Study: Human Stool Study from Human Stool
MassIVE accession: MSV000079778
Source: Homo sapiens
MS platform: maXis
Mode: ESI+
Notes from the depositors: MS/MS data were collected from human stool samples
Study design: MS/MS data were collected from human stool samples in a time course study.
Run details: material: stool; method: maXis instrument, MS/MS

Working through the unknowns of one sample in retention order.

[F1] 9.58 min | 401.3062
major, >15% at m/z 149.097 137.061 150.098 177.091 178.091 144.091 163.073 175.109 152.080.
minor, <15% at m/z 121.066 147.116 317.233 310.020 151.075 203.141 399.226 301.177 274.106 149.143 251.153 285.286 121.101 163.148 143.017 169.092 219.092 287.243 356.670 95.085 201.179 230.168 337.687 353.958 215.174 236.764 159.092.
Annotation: By mass alone: 163.148 C12H19+, 147.116 C11H15+, 121.101 C9H13+, 95.085 C7H11+. Formula: undetermined. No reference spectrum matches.

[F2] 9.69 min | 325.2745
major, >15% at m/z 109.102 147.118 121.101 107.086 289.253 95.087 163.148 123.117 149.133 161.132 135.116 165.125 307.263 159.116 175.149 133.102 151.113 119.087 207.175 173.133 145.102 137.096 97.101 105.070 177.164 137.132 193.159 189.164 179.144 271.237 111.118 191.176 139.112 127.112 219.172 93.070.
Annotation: Tentative composition C20H37O3+. A better scan would help confirm this.
Annotated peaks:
  307.263 = C20H35O2+ loss of H2O
  289.253 = C20H33O+ loss of 2 H2O
  193.159 = C13H21O+
  177.164 = C13H21+
  175.149 = C13H19+
  163.148 = C12H19+
  161.132 = C12H17+
  159.116 = C12H15+
  149.133 = C11H17+
  145.102 = C11H13+
  139.112 = C9H15O+
  137.132 = C10H17+
  137.096 = C9H13O+
  135.116 = C10H15+
  127.112 = C8H15O+
  123.117 = C9H15+
  121.101 = C9H13+
  109.102 = C8H13+
  107.086 = C8H11+
  105.070 = C8H9+
  97.101 = C7H13+
  93.070 = C7H9+

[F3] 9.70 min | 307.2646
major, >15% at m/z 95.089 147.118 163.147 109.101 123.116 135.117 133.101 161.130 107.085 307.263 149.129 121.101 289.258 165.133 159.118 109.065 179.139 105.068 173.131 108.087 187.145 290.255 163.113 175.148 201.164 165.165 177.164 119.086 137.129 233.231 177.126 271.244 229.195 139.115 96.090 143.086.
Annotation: Tentative composition C20H35O2+. This ion alone may not settle the call.
